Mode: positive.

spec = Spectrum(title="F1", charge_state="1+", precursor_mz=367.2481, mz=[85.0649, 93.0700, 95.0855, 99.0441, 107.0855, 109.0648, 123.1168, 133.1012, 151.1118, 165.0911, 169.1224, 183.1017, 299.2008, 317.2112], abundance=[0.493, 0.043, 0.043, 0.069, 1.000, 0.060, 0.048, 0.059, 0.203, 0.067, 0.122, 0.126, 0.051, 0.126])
Likely formula C21H34O5 ([M+H]+, ion C21H35O5+). (p = 0.71). Retention 6.6 min.
Peaks: 85.0649: C5H9O+; 93.0700: C7H9+; 95.0855: C7H11+; 99.0441: C5H7O2+; 107.0855: C8H11+; 109.0648: C7H9O+; 123.1168: C9H15+; 151.1118: C10H15O+; 165.0911: C10H13O2+; 169.1224: C10H17O2+; 183.1017: C10H15O3+; 299.2008: C20H27O2+; 317.2112: C20H29O3+

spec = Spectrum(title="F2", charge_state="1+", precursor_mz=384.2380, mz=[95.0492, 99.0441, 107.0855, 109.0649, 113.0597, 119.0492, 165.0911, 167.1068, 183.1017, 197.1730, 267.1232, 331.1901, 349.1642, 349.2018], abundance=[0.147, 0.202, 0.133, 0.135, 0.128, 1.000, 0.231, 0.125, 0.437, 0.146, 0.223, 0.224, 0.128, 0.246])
Likely formula C20H30O6 ([M+NH4]+, ion C20H34NO6+). (p = 0.90). Retention 7.2 min.
Peaks: 95.0492: C6H7O+; 99.0441: C5H7O2+; 107.0855: C8H11+; 109.0649: C7H9O+; 113.0597: C6H9O2+; 119.0492: C8H7O+; 165.0911: C10H13O2+; 167.1068: C10H15O2+; 183.1017: C10H15O3+; 267.1232: C14H19O5+; 331.1901: C20H27O4+; 349.2018: C20H29O5+

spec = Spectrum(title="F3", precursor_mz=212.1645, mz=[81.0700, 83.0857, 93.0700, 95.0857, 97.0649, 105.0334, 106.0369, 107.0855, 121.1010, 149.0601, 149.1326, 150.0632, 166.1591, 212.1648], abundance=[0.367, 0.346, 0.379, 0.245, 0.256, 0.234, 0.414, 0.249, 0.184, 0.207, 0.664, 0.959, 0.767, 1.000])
The ion is C12H22NO2+. (p = 1.00). Retention 8.4 min.
Ranked candidates: 0.07 azacyclotridecane-2,13-dione, O=C1CCCCCCCCCCC(=O)N1 as [M+H]+; 0.05 12-amino-12-oxododecanoic acid, NC(=O)CCCCCCCCCCC(=O)O as [M+H-H2O]+ (in silico); 0.88 none of these
Peaks: 81.0700: C6H9+; 83.0857: C6H11+; 93.0700: C7H9+; 95.0857: C7H11+; 97.0649: C6H9O+; 105.0334: C7H5O+; 107.0855: C8H11+; 149.1326: C11H17+; 166.1591: C11H20N+; 212.1648: precursor

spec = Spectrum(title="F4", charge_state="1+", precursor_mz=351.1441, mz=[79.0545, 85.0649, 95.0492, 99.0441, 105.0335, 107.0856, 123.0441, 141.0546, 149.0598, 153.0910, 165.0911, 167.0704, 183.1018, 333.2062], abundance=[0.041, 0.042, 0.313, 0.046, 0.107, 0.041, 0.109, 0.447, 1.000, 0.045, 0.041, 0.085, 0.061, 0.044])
Likely formula C18H22O7 ([M+H]+, ion C18H23O7+). (p = 0.84). Retention 8.5 min.
Peaks: 79.0545: C6H7+; 85.0649: C5H9O+; 95.0492: C6H7O+; 99.0441: C5H7O2+; 105.0335: C7H5O+; 107.0856: C8H11+; 123.0441: C7H7O2+; 141.0546: C7H9O3+; 149.0598: C9H9O2+; 153.0910: C9H13O2+; 165.0911: C10H13O2+; 167.0704: C9H11O3+; 183.1018: C10H15O3+

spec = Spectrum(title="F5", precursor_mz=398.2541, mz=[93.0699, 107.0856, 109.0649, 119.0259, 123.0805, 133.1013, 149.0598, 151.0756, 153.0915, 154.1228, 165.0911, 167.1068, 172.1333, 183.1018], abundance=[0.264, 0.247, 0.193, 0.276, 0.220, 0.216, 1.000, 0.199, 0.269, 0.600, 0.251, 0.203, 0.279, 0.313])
Ion formula probably C21H36NO6+. (p = 0.59). Retention 8.8 min.
Peaks: 93.0699: C7H9+; 107.0856: C8H11+; 109.0649: C7H9O+; 149.0598: C9H9O2+; 151.0756: C9H11O2+; 153.0915: C9H13O2+; 154.1228: C9H16NO+; 165.0911: C10H13O2+; 167.1068: C10H15O2+; 172.1333: C9H18NO2+; 183.1018: C10H15O3+

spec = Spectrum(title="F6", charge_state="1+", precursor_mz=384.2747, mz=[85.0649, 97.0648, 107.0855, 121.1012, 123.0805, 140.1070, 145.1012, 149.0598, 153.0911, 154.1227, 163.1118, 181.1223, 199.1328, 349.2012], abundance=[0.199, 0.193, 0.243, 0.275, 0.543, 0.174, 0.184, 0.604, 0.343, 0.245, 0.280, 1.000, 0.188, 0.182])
Ion formula probably C21H38NO5+. (p = 0.72). Retention 8.8 min.
Peaks: 85.0649: C5H9O+; 97.0648: C6H9O+; 107.0855: C8H11+; 145.1012: C11H13+; 149.0598: C9H9O2+; 153.0911: C9H13O2+; 154.1227: C9H16NO+; 163.1118: C11H15O+; 181.1223: C11H17O2+; 199.1328: C11H19O3+

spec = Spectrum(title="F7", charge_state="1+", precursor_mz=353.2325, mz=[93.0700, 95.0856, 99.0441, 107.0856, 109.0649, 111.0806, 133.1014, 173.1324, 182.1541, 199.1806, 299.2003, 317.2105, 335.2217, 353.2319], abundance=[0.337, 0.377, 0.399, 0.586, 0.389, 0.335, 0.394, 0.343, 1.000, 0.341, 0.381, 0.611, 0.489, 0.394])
The ion is C20H33O5+. (p = 0.99). Retention 9.0 min.
Peaks: 93.0700: C7H9+; 95.0856: C7H11+; 99.0441: C5H7O2+; 107.0856: C8H11+; 109.0649: C7H9O+; 111.0806: C7H11O+; 173.1324: C13H17+; 299.2003: C20H27O2+; 317.2105: C20H29O3+; 335.2217: C20H31O4+; 353.2319: precursor

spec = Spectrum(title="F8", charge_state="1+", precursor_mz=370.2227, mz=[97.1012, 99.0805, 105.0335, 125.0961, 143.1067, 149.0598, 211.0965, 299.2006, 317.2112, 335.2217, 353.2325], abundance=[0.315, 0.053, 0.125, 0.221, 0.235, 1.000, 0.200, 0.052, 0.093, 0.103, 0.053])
Ion formula probably C19H32NO6+. (p = 0.72). Retention 9.1 min.
Peaks: 97.1012: C7H13+; 99.0805: C6H11O+; 105.0335: C7H5O+; 125.0961: C8H13O+; 143.1067: C8H15O2+; 149.0598: C9H9O2+; 211.0965: C11H15O4+

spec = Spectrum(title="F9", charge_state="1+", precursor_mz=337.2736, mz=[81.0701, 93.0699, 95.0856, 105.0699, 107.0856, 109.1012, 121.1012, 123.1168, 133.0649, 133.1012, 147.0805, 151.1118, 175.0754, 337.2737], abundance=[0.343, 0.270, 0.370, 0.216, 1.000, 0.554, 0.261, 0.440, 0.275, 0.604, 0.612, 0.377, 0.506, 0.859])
Likely formula C21H36O3 ([M+H]+, ion C21H37O3+). (p = 0.84). Retention 10.1 min.
Ranked candidates for C21H36O3 [M+H]+: 0.45 Pregnanetriol, CC(O)C1(O)CCC2C3CCC4CC(O)CCC4(C)C3CCC21C; 0.03 methyl 10-methoxynonadeca-11,13,16-trienoate, CCC=CCC=CC=CC(CCCCCCCCC(=O)OC)OC; 0.03 COCOC(C)(C)C(C)C=CC(C)C1CCC2C(=O)CCCC21C; 0.49 none of these
Peaks: 81.0701: C6H9+; 93.0699: C7H9+; 95.0856: C7H11+; 105.0699: C8H9+; 107.0856: C8H11+; 109.1012: C8H13+; 123.1168: C9H15+; 133.0649: C9H9O+; 147.0805: C10H11O+; 151.1118: C10H15O+; 337.2737: precursor

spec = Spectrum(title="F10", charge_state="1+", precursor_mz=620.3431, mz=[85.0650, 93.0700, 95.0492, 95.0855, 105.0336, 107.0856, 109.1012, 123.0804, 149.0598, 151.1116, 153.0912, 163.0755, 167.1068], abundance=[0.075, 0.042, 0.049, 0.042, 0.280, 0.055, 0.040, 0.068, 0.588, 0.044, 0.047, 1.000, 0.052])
Ion formula probably C33H50NO10+. (p = 0.80). Retention 10.6 min.
Peaks: 85.0650: C5H9O+; 93.0700: C7H9+; 95.0492: C6H7O+; 95.0855: C7H11+; 105.0336: C7H5O+; 107.0856: C8H11+; 109.1012: C8H13+; 149.0598: C9H9O2+; 151.1116: C10H15O+; 153.0912: C9H13O2+; 163.0755: C10H11O2+; 167.1068: C10H15O2+

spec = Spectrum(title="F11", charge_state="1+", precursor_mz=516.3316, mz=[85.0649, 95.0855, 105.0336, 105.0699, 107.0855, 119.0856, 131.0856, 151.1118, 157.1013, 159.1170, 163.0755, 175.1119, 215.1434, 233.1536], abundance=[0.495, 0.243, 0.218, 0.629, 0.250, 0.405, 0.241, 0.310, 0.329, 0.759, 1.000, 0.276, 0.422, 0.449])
Ion formula probably C30H46NO6+. (p = 0.58). Retention 11.1 min.
Peaks: 85.0649: C5H9O+; 95.0855: C7H11+; 105.0336: C7H5O+; 105.0699: C8H9+; 107.0855: C8H11+; 119.0856: C9H11+; 131.0856: C10H11+; 151.1118: C10H15O+; 157.1013: C12H13+; 159.1170: C12H15+; 163.0755: C10H11O2+; 175.1119: C12H15O+; 215.1434: C15H19O+; 233.1536: C15H21O2+

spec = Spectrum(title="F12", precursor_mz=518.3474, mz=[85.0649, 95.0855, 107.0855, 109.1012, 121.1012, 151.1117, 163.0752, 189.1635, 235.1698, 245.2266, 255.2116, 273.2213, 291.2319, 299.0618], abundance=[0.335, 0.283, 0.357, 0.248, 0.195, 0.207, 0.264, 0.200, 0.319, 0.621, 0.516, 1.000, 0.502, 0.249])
Ion formula probably C30H48NO6+. (p = 0.58). Retention 11.3 min.
Peaks: 85.0649: C5H9O+; 95.0855: C7H11+; 107.0855: C8H11+; 109.1012: C8H13+; 151.1117: C10H15O+; 163.0752: C10H11O2+; 189.1635: C14H21+; 235.1698: C15H23O2+; 245.2266: C18H29+; 255.2116: C19H27+; 273.2213: C19H29O+; 291.2319: C19H31O2+

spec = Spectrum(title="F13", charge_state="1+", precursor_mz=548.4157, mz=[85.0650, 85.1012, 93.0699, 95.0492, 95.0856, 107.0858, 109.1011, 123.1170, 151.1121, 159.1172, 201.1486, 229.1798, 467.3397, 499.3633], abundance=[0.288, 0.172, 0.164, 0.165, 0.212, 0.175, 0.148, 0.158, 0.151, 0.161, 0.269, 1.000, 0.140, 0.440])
Likely formula C29H54O8 ([M+NH4]+, ion C29H58NO8+). This scan alone may not settle the call. (p = 0.90). Retention 11.5 min.
Peaks: 85.0650: C5H9O+; 85.1012: C6H13+; 93.0699: C7H9+; 95.0492: C6H7O+; 95.0856: C7H11+; 107.0858: C8H11+; 109.1011: C8H13+; 123.1170: C9H15+; 151.1121: C10H15O+; 159.1172: C12H15+; 201.1486: C11H21O3+; 229.1798: C13H25O3+; 499.3633: C28H51O7+

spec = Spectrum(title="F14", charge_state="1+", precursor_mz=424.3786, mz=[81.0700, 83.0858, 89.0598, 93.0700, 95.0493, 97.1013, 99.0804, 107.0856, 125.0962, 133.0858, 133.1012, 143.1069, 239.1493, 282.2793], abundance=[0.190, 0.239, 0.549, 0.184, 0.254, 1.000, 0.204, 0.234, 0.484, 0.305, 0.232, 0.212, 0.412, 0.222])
Likely formula C26H49NO3 ([M+H]+, ion C26H50NO3+). (p = 0.77). Retention 11.6 min.
Peaks: 81.0700: C6H9+; 83.0858: C6H11+; 93.0700: C7H9+; 95.0493: C6H7O+; 97.1013: C7H13+; 99.0804: C6H11O+; 107.0856: C8H11+; 125.0962: C8H13O+; 143.1069: C8H15O2+; 282.2793: C18H36NO+

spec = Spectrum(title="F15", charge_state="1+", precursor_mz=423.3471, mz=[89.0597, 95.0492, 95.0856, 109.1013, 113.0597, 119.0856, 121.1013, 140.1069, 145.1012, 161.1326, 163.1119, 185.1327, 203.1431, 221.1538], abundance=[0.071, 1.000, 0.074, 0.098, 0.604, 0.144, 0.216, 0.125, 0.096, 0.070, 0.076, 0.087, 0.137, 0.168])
Ion formula probably C26H47O4+. (p = 0.54). Retention 11.7 min.
Peaks: 95.0492: C6H7O+; 95.0856: C7H11+; 109.1013: C8H13+; 113.0597: C6H9O2+; 119.0856: C9H11+; 145.1012: C11H13+; 161.1326: C12H17+; 163.1119: C11H15O+; 185.1327: C14H17+; 203.1431: C14H19O+; 221.1538: C14H21O2+

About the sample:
Source given for the study: environmental samples
Mass spectrometer: Q Exactive
Study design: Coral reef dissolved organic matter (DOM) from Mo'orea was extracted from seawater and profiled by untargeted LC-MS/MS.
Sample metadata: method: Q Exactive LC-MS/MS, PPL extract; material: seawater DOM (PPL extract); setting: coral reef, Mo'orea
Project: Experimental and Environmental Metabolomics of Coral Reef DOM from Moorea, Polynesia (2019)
